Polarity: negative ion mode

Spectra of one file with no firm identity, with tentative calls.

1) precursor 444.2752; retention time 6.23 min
112.9855 20
174.9559 10
293.2121 87 C18H29O3-
294.2153 18
295.2276 100 C18H31O3-
296.2310 19
311.2226 34 C18H31O4-
323.2225 31 C19H31O4-
378.2315 7
444.2752 22 precursor
ID: Best ion formula, uncertain: C26H38NO5-.

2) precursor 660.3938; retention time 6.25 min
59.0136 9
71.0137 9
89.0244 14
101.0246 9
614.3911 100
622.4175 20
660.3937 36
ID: Best ion formula, uncertain: C32H57ClN5O7-. What was isolated is the M+2 isotope of that ion.

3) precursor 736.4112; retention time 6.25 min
68.9955 100 CF3-
112.9858 94 C2F3O2-
ID: Ion C34H57F3N5O9-, likely [M+CF3COO]- of C32H57N5O7; structure open. Another ion of the same compound would help confirm this.

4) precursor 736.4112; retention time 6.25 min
68.9955 100 CF3-
112.9857 97 C2F3O2-
ID: Ion C34H57F3N5O9-, likely [M+CF3COO]- of C32H57N5O7; structure open. Another ion of the same compound would help confirm this.

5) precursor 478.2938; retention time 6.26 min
78.9589 8 O3P-
281.2489 100 C18H33O2-
478.2929 16 precursor
ID: Tentatively the lipid LPE 18:1 (C23H46NO7P, [M-H]-).

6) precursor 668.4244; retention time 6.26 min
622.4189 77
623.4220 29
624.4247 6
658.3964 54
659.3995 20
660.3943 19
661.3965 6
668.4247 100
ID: Ion formula C33H58N5O9-; adduct and structure open. A better scan would help confirm this.

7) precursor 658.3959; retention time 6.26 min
88.0404 23 C3H6NO2-
129.0670 16 C5H9N2O2-
129.1034 14 C6H13N2O-
193.1346 31 C11H17N2O-
210.1612 44 C11H20N3O-
228.1716 38 C11H22N3O2-
267.1825 18 C13H23N4O2-
341.2193 85 C16H29N4O4-
497.3708 49 C26H49N4O5-
622.4186 100 C32H56N5O7- (HCl lost)
ID: Ion C32H57ClN5O7-, likely [M+Cl]- of C32H57N5O7; structure open.

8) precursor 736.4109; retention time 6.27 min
68.9955 29 CF3-
112.9857 100 C2F3O2-
736.4116 13 precursor
ID: Ion C34H57F3N5O9-, likely [M+CF3COO]- of C32H57N5O7; structure open. Another ion of the same compound would help confirm this.

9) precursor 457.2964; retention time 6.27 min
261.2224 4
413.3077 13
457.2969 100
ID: Ion C28H41O5-, likely [M-H]- of C28H42O5; structure open.

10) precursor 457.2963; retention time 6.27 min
261.2227 16 C18H29O-
413.3091 11
457.2970 100 precursor
ID: Ion C28H41O5-, likely [M-H]- of C28H42O5; structure open.

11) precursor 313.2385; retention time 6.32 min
251.2383 59 C17H31O- (CH2O3 lost)
295.2280 17 C18H31O3- (H2O lost)
313.2388 100 precursor
ID: Tentatively the lipid FA 18:1;O2 (C18H34O4, [M-H]-).

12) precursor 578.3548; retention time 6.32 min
59.0136 5 C2H3O2-
71.0138 5 C3H3O2-
72.9930 5 C2HO3-
98.0251 5 C4H4NO2-
99.0090 6 C4H3O3-
101.0246 5 C4H5O3-
253.2542 16 C17H33O-
398.2912 6 C22H40NO5-
578.3552 100 precursor
ID: Ion C28H52NO11-, likely [M-H]- of C28H53NO11; structure open.

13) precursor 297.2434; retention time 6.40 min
157.0873 7 C8H13O3-
279.2332 7 C18H31O2- (H2O lost)
297.2438 100 precursor
ID: Ion formula C18H33O3-; adduct and structure open.

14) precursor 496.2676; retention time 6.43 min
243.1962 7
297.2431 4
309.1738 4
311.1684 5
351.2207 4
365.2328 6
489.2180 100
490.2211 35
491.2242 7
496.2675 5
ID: Ion formula C22H43NO9P-; adduct and structure open. A better scan would help confirm this. Much of the strong signal is not assigned to this ion.

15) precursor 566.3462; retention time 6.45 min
78.9588 9 O3P-
281.2484 100 C18H33O2-
506.3251 58 C25H49NO7P- (C2H4O2 lost)
ID: Ion C27H53NO9P-, likely [M+HCOO]- of C26H52NO7P; structure open. Class: Glycerophospholipids.
